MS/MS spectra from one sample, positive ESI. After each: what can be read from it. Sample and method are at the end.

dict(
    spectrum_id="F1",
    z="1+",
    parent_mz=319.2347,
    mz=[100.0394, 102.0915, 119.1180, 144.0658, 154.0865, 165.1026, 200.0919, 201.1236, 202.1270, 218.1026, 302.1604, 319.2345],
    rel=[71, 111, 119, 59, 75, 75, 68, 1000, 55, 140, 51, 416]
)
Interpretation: Likely formula C14H30N4O4 ([M+H]+, ion C14H31N4O4+). tR 2.4 min.
Possible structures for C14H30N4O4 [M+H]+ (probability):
  NCCCCCN(O)C(=O)CCC(=O)NCCCCCNO (in silico), p=15%
  NCCCCCN(O)C(=O)CCC(=O)N(O)CCCCCN (in silico), p=6%
  other, p=79%
Peak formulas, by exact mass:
  100.0394 C4H6NO2+
  102.0915 C5H12NO+
  119.1180 C5H15N2O+
  144.0658 C6H10NO3+
  154.0865 C8H12NO2+
  165.1026 C9H13N2O+
  201.1236 C9H17N2O3+
  319.2345 C14H31N4O4+ (precursor)

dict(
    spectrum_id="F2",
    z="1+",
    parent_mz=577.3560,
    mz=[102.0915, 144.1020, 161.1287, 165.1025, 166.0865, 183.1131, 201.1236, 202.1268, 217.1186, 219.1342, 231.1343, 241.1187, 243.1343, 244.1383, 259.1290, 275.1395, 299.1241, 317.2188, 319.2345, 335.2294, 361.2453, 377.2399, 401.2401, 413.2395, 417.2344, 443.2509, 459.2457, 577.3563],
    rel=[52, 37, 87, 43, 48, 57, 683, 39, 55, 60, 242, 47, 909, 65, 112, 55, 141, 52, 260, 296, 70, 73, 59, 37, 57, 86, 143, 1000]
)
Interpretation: Tentatively CC(=O)N(O)CCCCCNC(=O)CCC(=O)N(O)CCCCCNC(=O)CCC(=O)NCCCCCN(O)O or a related isomer (C25H48N6O9, [M+H]+). Likely class: Fatty Acyls. tR 2.2 min.
Possible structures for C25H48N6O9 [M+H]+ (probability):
  CC(=O)N(O)CCCCCNC(=O)CCC(=O)N(O)CCCCCNC(=O)CCC(=O)N(O)CCCC(O)CN (in silico), p=7%
  CC(=O)N(O)CCCCCNC(=O)CCC(=O)N(O)CCCCCNC(=O)CCC(=O)NCCCCCN(O)O, p=7%
  CC(=O)N(O)CCCCCNC(=O)CCC(=O)N(O)CCCCCNC(=O)C(O)CC(=O)N(O)CCCCCN (in silico), p=3%
  other, p=83%
Peak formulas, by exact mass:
  102.0915 C5H12NO+
  144.1020 C7H14NO2+
  161.1287 C7H17N2O2+
  165.1025 C9H13N2O+
  166.0865 C9H12NO2+
  183.1131 C9H15N2O2+
  201.1236 C9H17N2O3+
  217.1186 C9H17N2O4+
  219.1342 C9H19N2O4+
  231.1343 C10H19N2O4+
  241.1187 C11H17N2O4+
  243.1343 C11H19N2O4+
  259.1290 C11H19N2O5+
  275.1395 C15H19N2O3+
  299.1241 C13H19N2O6+
  317.2188 C14H29N4O4+
  319.2345 C14H31N4O4+
  335.2294 C14H31N4O5+
  361.2453 C16H33N4O5+
  377.2399 C16H33N4O6+
  401.2401 C18H33N4O6+
  413.2395 C19H33N4O6+
  417.2344 C18H33N4O7+
  443.2509 C20H35N4O7+
  459.2457 C20H35N4O8+
  577.3563 C25H49N6O9+ (precursor)

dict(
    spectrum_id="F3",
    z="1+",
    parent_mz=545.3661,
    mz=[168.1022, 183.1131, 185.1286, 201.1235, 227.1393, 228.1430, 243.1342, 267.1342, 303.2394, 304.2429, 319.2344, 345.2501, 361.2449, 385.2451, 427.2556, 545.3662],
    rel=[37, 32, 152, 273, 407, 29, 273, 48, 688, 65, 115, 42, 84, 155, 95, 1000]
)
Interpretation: Tentatively CC(=O)N(O)CCCCCNC(=O)CCC(=O)NCCCCCNC(=O)CCC(=O)N(O)CCCCCN or a related isomer (C25H48N6O7, [M+H]+). Likely class: Fatty Acyls. tR 2.2 min.
Possible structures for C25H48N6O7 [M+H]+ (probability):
  CC(=O)N(O)CCCCCNC(=O)CCC(=O)N(O)CCCCCNC(=O)CCC(=O)NCCCCCN, p=15%
  CC(=O)NCCCCCNC(=O)CCC(=O)N(O)CCCCCNC(=O)CCC(=O)N(O)CCCCCN, p=8%
  CC(=O)N(O)CCCCCNC(=O)CCC(=O)NCCCCCNC(=O)CCC(=O)N(O)CCCCCN, p=5%
  other, p=72%
Peak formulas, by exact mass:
  168.1022 C9H14NO2+
  183.1131 C9H15N2O2+
  185.1286 C9H17N2O2+
  201.1235 C9H17N2O3+
  227.1393 C11H19N2O3+
  243.1342 C11H19N2O4+
  267.1342 C13H19N2O4+
  303.2394 C14H31N4O3+
  319.2344 C14H31N4O4+
  345.2501 C16H33N4O4+
  361.2449 C16H33N4O5+
  385.2451 C18H33N4O5+
  427.2556 C20H35N4O6+
  545.3662 C25H49N6O7+ (precursor)

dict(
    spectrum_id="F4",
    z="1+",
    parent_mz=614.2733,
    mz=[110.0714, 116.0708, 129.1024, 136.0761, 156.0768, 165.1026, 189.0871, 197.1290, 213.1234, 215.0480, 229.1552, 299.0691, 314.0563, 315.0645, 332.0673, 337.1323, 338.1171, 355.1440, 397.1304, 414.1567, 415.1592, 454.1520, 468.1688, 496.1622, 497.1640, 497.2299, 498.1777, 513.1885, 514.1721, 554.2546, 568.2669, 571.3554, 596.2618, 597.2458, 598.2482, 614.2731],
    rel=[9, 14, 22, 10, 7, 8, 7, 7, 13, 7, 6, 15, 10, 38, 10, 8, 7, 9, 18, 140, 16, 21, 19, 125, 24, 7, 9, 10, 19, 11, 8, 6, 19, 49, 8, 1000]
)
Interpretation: Losses from the precursor: NH3 to 597.2458, H2O to 596.2618. Small ions: 165.1026 C9H13N2O+, 156.0768 C6H10N3O2+, 136.0761 C8H10NO+, 129.1024 C6H13N2O+, 116.0708 C5H10NO2+, 110.0714 C5H8N3+. Candidate ion formulas, none certain: C32H36N7O6+ (score 0.19, explains 95%). tR 2.1 min.

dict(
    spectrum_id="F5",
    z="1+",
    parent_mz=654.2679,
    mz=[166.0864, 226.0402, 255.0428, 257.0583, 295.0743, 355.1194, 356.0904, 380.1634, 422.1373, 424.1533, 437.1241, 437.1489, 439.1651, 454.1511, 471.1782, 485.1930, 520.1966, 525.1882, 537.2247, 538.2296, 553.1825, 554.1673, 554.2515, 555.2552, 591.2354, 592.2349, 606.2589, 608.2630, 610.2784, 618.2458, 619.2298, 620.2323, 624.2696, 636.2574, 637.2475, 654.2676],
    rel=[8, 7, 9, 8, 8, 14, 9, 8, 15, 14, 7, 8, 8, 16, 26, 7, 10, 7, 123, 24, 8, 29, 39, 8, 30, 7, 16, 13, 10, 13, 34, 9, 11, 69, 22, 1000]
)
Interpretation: Losses from the precursor: H2O to 636.2574, H2O + NH3 to 619.2298, 2 H2O to 618.2458, CH2O2 to 608.2630. Small ions: 166.0864 C9H12NO2+. tR 2.0 min.

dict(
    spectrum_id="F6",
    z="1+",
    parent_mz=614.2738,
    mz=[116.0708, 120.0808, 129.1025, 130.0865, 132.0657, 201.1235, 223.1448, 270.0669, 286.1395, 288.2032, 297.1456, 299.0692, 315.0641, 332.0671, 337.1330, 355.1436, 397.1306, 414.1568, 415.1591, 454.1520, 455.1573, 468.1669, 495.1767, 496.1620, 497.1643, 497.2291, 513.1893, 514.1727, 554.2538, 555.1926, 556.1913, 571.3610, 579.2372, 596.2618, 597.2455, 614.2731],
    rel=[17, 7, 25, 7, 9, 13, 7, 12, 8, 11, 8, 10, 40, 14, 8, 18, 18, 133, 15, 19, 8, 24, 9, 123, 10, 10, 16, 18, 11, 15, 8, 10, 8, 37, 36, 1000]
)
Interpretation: Small ions: 132.0657 C5H10NO3+, 129.1025 C6H13N2O+, 120.0808 C8H10N+, 116.0708 C5H10NO2+. tR 2.2 min.

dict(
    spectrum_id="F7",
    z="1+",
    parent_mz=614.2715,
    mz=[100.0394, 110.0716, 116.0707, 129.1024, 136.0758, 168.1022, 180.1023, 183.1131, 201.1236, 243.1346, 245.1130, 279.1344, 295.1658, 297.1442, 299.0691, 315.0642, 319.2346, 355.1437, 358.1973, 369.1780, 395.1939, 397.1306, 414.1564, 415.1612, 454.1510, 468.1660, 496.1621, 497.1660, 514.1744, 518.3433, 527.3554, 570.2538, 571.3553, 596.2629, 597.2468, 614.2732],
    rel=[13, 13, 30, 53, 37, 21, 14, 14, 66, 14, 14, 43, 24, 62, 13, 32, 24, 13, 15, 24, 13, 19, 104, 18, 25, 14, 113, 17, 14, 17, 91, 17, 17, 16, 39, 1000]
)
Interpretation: Small ions: 168.1022 C9H14NO2+, 136.0758 C8H10NO+, 129.1024 C6H13N2O+, 116.0707 C5H10NO2+, 110.0716 C5H8N3+, 100.0394 C4H6NO2+. Possible markers: 136.0758 (tyrosine immonium). tR 2.3 min.

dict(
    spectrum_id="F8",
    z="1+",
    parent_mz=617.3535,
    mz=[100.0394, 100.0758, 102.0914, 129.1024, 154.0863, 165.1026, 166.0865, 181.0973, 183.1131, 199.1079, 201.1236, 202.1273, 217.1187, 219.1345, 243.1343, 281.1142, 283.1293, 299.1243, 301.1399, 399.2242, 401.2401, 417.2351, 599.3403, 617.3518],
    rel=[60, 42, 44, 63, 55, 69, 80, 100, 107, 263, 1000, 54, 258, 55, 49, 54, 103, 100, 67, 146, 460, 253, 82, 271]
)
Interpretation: Tentatively O=C1CCC(=O)N(O)CCCCCNC(=O)CCC(=O)N(O)CCCCCN(O)C(=O)CCC(=O)N(O)CCCCCN1 or a related isomer (C27H48N6O10, [M+H]+). Likely class: Macrolactams. tR 2.6 min.
Peak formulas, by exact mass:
  100.0394 C4H6NO2+
  100.0758 C5H10NO+
  102.0914 C5H12NO+
  129.1024 C6H13N2O+
  154.0863 C8H12NO2+
  165.1026 C9H13N2O+
  166.0865 C9H12NO2+
  181.0973 C9H13N2O2+
  183.1131 C9H15N2O2+
  199.1079 C9H15N2O3+
  201.1236 C9H17N2O3+
  217.1187 C9H17N2O4+
  219.1345 C9H19N2O4+
  243.1343 C11H19N2O4+
  283.1293 C13H19N2O5+
  299.1243 C13H19N2O6+
  301.1399 C13H21N2O6+
  399.2242 C18H31N4O6+
  401.2401 C18H33N4O6+
  417.2351 C18H33N4O7+
  599.3403 C27H47N6O9+ (loss of H2O)
  617.3518 C27H49N6O10+ (precursor)

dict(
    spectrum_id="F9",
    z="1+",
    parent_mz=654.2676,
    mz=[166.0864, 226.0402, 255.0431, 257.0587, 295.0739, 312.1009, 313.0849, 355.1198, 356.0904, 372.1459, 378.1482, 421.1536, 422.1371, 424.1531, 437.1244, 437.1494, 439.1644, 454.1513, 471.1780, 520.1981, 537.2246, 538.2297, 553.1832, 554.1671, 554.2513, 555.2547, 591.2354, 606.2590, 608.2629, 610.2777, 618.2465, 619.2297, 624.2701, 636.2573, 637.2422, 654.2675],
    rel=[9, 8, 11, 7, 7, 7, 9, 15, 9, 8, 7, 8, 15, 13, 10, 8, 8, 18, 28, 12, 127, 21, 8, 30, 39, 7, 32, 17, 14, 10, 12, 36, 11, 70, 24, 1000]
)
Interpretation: Losses from the precursor: NH3 to 637.2422, H2O to 636.2573, H2O + NH3 to 619.2297, CH2O2 to 608.2629. Small ions: 166.0864 C9H12NO2+. Candidate ion formulas, none certain: C34H44N3O6S2+ (score 0.09, explains 100%). tR 2.1 min.

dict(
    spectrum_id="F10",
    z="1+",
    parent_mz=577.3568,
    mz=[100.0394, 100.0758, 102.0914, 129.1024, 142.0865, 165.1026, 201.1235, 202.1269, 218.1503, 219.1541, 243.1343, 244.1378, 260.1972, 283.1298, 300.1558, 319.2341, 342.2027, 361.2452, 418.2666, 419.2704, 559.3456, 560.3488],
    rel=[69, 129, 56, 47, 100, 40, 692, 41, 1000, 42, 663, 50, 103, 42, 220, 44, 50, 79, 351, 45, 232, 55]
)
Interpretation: Tentatively CC(=O)N(O)CCCCCNC(=O)CCC(=O)N(O)CCCCCNC(=O)CCC(=O)NCCCCCN(O)O or a related isomer (C25H48N6O9, [M+H]+). Likely class: Fatty Acyls. tR 2.1 min.
Peak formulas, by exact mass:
  100.0394 C4H6NO2+
  100.0758 C5H10NO+
  102.0914 C5H12NO+
  129.1024 C6H13N2O+
  142.0865 C7H12NO2+
  165.1026 C9H13N2O+
  201.1235 C9H17N2O3+
  218.1503 C9H20N3O3+
  243.1343 C11H19N2O4+
  260.1972 C12H26N3O3+
  300.1558 C13H22N3O5+
  319.2341 C14H31N4O4+
  342.2027 C16H28N3O5+
  361.2452 C16H33N4O5+
  418.2666 C18H36N5O6+
  559.3456 C25H47N6O8+ (loss of H2O)

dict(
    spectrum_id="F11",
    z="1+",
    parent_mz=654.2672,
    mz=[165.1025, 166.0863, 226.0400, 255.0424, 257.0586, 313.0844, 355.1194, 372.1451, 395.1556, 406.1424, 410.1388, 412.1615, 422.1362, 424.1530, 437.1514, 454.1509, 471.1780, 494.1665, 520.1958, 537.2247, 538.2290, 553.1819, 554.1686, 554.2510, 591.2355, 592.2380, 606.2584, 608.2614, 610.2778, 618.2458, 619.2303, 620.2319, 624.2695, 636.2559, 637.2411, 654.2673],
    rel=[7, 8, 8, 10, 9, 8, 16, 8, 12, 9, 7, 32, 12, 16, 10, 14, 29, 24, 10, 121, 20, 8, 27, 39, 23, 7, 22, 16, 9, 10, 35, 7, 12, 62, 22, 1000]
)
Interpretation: Losses from the precursor: NH3 to 637.2411, H2O to 636.2559, H2O + NH3 to 619.2303, CH2O2 to 608.2614. Small ions: 165.1025 C9H13N2O+. Candidate ion formulas, none certain: C34H36N7O7+ (score 0.43, explains 100%); C33H40N3O11+ (score 0.29, explains 96%); C34H44N3O6S2+ (score 0.16, explains 100%). tR 2.2 min.

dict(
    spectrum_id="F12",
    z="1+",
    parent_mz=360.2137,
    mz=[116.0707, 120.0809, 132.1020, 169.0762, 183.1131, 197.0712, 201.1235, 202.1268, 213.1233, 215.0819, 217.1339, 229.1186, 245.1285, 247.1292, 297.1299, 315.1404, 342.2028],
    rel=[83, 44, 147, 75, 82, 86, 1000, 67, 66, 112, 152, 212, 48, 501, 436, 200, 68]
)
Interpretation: Tentatively Leu-Asp-Ile, CCC(C)C(NC(=O)C(CC(=O)O)NC(=O)C(N)CC(C)C)C(=O)O or a related isomer (C16H29N3O6, [M+H]+). tR 2.5 min.
Peak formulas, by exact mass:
  116.0707 C5H10NO2+
  120.0809 C8H10N+
  132.1020 C6H14NO2+
  169.0762 C11H9N2+
  183.1131 C9H15N2O2+
  197.0712 C12H9N2O+
  201.1235 C9H17N2O3+
  213.1233 C10H17N2O3+
  217.1339 C13H17N2O+
  229.1186 C10H17N2O4+
  245.1285 C14H17N2O2+
  247.1292 C10H19N2O5+
  342.2028 C16H28N3O5+ (loss of H2O)

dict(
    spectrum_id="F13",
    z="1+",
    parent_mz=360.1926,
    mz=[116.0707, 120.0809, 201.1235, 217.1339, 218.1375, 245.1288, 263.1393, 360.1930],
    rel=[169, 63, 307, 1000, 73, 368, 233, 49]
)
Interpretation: [M+H]+ of C19H25N3O4; probably Pro-Phe-Pro, O=C(NC(Cc1ccccc1)C(=O)N1CCCC1C(=O)O)C1CCCN1 or a near isomer. Likely class: Polypeptides. tR 2.6 min.
Possible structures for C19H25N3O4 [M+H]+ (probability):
  Pro-Phe-Pro, O=C(NC(Cc1ccccc1)C(=O)N1CCCC1C(=O)O)C1CCCN1, p=73%
  Phe-Pro-Pro, NC(Cc1ccccc1)C(=O)N1CCCC1C(=O)N1CCCC1C(=O)O, p=8%
  other, p=19%
Peak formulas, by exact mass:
  116.0707 C5H10NO2+
  120.0809 C8H10N+
  201.1235 C9H17N2O3+
  217.1339 C13H17N2O+
  245.1288 C14H17N2O2+
  263.1393 C14H19N2O3+ (loss of C5H7NO)
  360.1930 C19H26N3O4+ (precursor)

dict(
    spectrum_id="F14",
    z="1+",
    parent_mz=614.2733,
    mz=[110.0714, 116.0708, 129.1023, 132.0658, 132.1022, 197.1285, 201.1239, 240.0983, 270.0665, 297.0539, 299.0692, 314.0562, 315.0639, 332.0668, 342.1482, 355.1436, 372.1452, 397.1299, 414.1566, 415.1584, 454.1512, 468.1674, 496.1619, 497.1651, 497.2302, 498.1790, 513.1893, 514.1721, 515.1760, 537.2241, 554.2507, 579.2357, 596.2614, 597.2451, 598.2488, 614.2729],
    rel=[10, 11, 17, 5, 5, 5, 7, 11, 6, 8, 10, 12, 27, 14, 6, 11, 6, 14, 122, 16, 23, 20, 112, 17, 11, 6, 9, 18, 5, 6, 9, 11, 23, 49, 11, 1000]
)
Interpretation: Small ions: 129.1023 C6H13N2O+, 116.0708 C5H10NO2+, 110.0714 C5H8N3+. Candidate ion formulas, none certain: C32H36N7O6+ (score 0.18, explains 92%). tR 2.0 min.

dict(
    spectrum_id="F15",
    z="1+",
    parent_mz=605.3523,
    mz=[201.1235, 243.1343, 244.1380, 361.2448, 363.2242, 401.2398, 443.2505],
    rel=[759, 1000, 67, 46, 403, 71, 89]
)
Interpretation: Likely formula C26H48N6O10 ([M+H]+, ion C26H49N6O10+). Likely class: Fatty Acyls. tR 2.3 min.
Possible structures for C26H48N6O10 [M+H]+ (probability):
  CC(=O)N(O)CCCCCNC(=O)CCC(=O)N(O)CCCCCNC(=O)CCC(=O)N(O)CCCCCNC(=O)O, p=11%
  other, p=89%
Peak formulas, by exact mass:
  201.1235 C9H17N2O3+
  243.1343 C11H19N2O4+
  361.2448 C16H33N4O5+
  363.2242 C15H31N4O6+
  443.2505 C20H35N4O7+

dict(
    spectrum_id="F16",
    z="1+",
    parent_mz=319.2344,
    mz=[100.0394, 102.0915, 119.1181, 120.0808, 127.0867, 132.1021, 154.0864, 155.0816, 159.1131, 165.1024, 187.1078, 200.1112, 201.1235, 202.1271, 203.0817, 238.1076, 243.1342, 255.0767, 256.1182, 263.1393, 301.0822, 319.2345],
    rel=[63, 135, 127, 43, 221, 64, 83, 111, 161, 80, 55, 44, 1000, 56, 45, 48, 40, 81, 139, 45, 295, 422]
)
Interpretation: Tentative composition C14H31N4O4+. tR 2.1 min.
Peak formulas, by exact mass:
  100.0394 C4H6NO2+
  102.0915 C5H12NO+
  119.1181 C5H15N2O+
  120.0808 C8H10N+
  127.0867 C6H11N2O+
  132.1021 C6H14NO2+
  154.0864 C8H12NO2+
  155.0816 C7H11N2O2+
  159.1131 C7H15N2O2+
  165.1024 C9H13N2O+
  187.1078 C8H15N2O3+
  201.1235 C9H17N2O3+
  319.2345 C14H31N4O4+ (precursor)

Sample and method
Sample origin: Streptomyces sp. BK022
Instrument: Q Exactive
This injection: method: C18 reverse phase, positive mode, Q Exactive; extract: methanol-water (1:1); strain: Streptomyces sp. BK022; medium: R2A; material: culture supernatant
Title: Populus trees 153 microbial isolates
Repository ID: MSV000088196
